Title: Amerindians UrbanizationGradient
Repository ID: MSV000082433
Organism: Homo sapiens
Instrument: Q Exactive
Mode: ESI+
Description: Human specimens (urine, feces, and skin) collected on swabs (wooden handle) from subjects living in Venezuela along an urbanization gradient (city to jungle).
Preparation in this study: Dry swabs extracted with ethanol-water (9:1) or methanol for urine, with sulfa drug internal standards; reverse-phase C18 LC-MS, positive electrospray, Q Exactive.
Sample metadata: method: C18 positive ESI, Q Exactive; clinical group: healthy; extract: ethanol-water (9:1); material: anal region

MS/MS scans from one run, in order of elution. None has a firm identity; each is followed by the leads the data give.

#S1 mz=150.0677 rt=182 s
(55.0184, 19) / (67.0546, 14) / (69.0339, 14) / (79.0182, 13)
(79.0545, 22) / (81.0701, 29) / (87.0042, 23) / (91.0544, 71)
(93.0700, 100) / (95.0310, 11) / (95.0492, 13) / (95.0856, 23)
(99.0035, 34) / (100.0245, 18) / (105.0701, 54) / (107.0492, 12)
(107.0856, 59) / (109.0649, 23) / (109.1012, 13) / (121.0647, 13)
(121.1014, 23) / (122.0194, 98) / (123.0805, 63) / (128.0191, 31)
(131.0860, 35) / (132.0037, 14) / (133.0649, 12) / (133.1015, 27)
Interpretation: By mass alone: 105.0701 C8H9+, 93.0700 C7H9+, 91.0544 C7H7+, 81.0701 C6H9+, 79.0545 C6H7+, 79.0182 C5H3O+, 69.0339 C4H5O+, 67.0546 C5H7+, 55.0184 C3H3O+. Commonly read as 91.0544 (benzyl or tropylium), though other structures fit.

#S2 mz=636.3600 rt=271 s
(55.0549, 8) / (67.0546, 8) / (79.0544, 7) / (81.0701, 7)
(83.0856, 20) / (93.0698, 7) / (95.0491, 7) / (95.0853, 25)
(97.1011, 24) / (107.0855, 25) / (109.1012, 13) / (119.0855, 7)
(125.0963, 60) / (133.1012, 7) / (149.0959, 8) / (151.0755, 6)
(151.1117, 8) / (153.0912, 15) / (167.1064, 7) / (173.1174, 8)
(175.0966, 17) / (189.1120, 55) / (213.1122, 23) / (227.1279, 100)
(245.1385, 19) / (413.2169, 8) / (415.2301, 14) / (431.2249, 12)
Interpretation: C30H54NO13+; most likely C30H50O13 as [M+NH4]+. No structure assigned. Confidence 0.84.
Assigned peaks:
431.2249: C21H35O9+
415.2301: C21H35O8+
413.2169: C21H33O8+
245.1385: C12H21O5+
227.1279: C12H19O4+
213.1122: C11H17O4+
189.1120: C9H17O4+
175.0966: C8H15O4+
173.1174: C9H17O3+
167.1064: C10H15O2+
153.0912: C9H13O2+
151.1117: C10H15O+
151.0755: C9H11O2+
149.0959: C10H13O+
119.0855: C9H11+
109.1012: C8H13+
107.0855: C8H11+
97.1011: C7H13+
95.0853: C7H11+
95.0491: C6H7O+
93.0698: C7H9+
83.0856: C6H11+
81.0701: C6H9+
79.0544: C6H7+
67.0546: C5H7+
55.0549: C4H7+

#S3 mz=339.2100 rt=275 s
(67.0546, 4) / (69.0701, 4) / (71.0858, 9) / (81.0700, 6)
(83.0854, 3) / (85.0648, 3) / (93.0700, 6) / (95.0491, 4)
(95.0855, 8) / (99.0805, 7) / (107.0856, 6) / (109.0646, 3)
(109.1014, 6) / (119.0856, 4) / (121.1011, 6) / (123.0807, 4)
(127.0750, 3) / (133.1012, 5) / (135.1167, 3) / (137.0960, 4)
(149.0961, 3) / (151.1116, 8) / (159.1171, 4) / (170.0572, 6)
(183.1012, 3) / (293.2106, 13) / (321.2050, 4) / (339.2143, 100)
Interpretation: By mass alone: 159.1171 C12H15+, 135.1167 C10H15+, 119.0856 C9H11+, 109.1014 C8H13+, 107.0856 C8H11+, 95.0855 C7H11+, 93.0700 C7H9+, 83.0854 C6H11+, 81.0700 C6H9+, 71.0858 C5H11+, 69.0701 C5H9+, 67.0546 C5H7+.

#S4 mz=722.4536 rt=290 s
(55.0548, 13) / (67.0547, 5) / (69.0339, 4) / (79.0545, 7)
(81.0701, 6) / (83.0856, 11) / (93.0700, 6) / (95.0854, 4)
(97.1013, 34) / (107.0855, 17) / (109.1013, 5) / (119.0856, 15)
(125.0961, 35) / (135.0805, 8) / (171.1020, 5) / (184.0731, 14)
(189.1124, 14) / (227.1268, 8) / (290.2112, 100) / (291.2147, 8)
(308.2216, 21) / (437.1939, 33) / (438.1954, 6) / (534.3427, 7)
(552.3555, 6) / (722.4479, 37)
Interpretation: By mass alone: 119.0856 C9H11+, 109.1013 C8H13+, 107.0855 C8H11+, 97.1013 C7H13+, 93.0700 C7H9+, 83.0856 C6H11+, 81.0701 C6H9+, 79.0545 C6H7+, 55.0548 C4H7+.

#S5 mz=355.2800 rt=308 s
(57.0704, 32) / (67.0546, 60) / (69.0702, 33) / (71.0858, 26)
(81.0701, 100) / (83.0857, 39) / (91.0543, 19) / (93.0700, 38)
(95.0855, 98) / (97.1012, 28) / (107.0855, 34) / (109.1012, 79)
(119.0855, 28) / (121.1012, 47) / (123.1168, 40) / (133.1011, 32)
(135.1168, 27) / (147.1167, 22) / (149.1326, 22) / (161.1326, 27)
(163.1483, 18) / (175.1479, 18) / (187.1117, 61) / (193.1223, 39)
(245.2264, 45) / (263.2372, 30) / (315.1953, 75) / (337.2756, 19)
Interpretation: Best ion formula, uncertain: C19H40NaO4+. This ion alone may not settle the call. Confidence 0.55.
Assigned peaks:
263.2372: C18H31O+ loss of CH9NaO3
245.2264: C18H29+ loss of CH11NaO4
175.1479: C13H19+ loss of C6H21NaO4
163.1483: C12H19+ loss of C7H21NaO4
161.1326: C12H17+ loss of C7H23NaO4
149.1326: C11H17+
147.1167: C11H15+
135.1168: C10H15+
123.1168: C9H15+
119.0855: C9H11+
109.1012: C8H13+
107.0855: C8H11+
97.1012: C7H13+
95.0855: C7H11+
93.0700: C7H9+
91.0543: C7H7+
83.0857: C6H11+
81.0701: C6H9+
71.0858: C5H11+
69.0702: C5H9+
67.0546: C5H7+
57.0704: C4H9+

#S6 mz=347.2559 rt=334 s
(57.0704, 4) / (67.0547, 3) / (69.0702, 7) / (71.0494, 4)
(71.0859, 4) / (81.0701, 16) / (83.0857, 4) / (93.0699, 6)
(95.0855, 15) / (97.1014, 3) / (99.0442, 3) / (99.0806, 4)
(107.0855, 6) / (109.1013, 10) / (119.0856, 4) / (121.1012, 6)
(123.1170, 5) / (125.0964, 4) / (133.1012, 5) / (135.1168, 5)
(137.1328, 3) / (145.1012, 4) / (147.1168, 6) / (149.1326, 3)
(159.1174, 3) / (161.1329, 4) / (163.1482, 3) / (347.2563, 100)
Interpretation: Best ion formula, uncertain: C20H36NaO3+. Confidence 0.78.
Assigned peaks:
347.2563: C20H36NaO3+ precursor
163.1482: C12H19+ loss of C8H17NaO3
161.1329: C12H17+ loss of C8H19NaO3
159.1174: C12H15+ loss of C8H21NaO3
149.1326: C11H17+ loss of C9H19NaO3
147.1168: C11H15+
145.1012: C11H13+
137.1328: C10H17+
135.1168: C10H15+
123.1170: C9H15+
119.0856: C9H11+
109.1013: C8H13+
107.0855: C8H11+
99.0806: C6H11O+
99.0442: C5H7O2+
97.1014: C7H13+
95.0855: C7H11+
93.0699: C7H9+
83.0857: C6H11+
81.0701: C6H9+
71.0859: C5H11+
71.0494: C4H7O+
69.0702: C5H9+
67.0547: C5H7+
57.0704: C4H9+

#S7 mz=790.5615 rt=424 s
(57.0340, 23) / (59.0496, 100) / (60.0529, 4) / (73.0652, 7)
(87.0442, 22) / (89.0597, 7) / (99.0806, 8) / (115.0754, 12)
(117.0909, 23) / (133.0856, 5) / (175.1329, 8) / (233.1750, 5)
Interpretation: By mass alone: 89.0597 C4H9O2+, 87.0442 C4H7O2+, 73.0652 C4H9O+, 59.0496 C3H7O+, 57.0340 C3H5O+.

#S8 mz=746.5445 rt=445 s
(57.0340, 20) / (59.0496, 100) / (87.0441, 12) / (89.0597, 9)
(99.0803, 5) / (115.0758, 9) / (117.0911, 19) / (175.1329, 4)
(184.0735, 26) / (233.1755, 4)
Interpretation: By mass alone: 115.0758 C6H11O2+, 89.0597 C4H9O2+, 87.0441 C4H7O2+, 59.0496 C3H7O+, 57.0340 C3H5O+. Formula candidates: C44H77NO6P+ (97% of fragment height).

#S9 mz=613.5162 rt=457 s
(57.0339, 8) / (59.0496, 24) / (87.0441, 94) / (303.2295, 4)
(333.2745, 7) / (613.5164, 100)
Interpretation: Formula candidates: C35H69N2O6+ (89% of fragment height). If C35H69N2O6+: fragment formulas: 333.2745 C17H37N2O4+, 303.2295 C15H31N2O4+, 87.0441 C4H7O2+, 59.0496 C3H7O+, 57.0339 C3H5O+.
